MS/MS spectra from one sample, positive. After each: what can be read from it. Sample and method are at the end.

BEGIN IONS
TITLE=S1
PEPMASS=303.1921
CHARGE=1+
70.0655 20 C4H8N+
72.0811 12 C4H10N+
76.0396 9 C2H6NO2+
84.0810 18 C5H10N+
86.0966 34 C5H12N+
98.0966 9 C6H12N+
116.0709 11 C5H10NO2+
120.0811 10 C8H10N+
143.1182 12 C7H15N2O+
144.1023 100 C7H14NO2+
144.1387 46 C8H18NO+
159.0919 15 C10H11N2+
180.1023 24
246.1364 11
END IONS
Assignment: Ion C14H27N2O5+, likely [M+H]+ of C14H26N2O5; structure open. Class: Carboxylic acids and derivatives. Observed at 2.4 min.

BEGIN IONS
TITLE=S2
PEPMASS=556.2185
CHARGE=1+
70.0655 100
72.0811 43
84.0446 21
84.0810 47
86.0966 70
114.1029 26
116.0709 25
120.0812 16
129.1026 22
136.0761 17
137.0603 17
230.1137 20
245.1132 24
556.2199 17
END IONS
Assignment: By mass alone: 137.0603 C8H9O2+, 136.0761 C8H10NO+, 129.1026 C6H13N2O+, 120.0812 C8H10N+, 116.0709 C5H10NO2+, 114.1029 C5H12N3+, 86.0966 C5H12N+, 84.0810 C5H10N+, 84.0446 C4H6NO+, 72.0811 C4H10N+, 70.0655 C4H8N+. No formula scored well. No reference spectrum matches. Observed at 2.5 min.

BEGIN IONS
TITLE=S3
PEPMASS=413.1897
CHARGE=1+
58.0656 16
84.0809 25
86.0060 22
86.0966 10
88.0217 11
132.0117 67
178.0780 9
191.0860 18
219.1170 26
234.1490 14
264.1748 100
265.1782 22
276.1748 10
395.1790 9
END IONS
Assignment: Best ion formula, uncertain: C17H30N2NaO8+. Another ion of the same compound would help confirm this. Some main peaks are unassigned, so the spectrum may be mixed. Observed at 2.6 min.

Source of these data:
Organism: Homo sapiens
MS platform: Q Exactive
Preparation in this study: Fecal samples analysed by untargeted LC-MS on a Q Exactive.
Clinical group: inflammatory bowel disease
Material: feces
Dataset: IBD Stool Samples Metabolomics
Keywords: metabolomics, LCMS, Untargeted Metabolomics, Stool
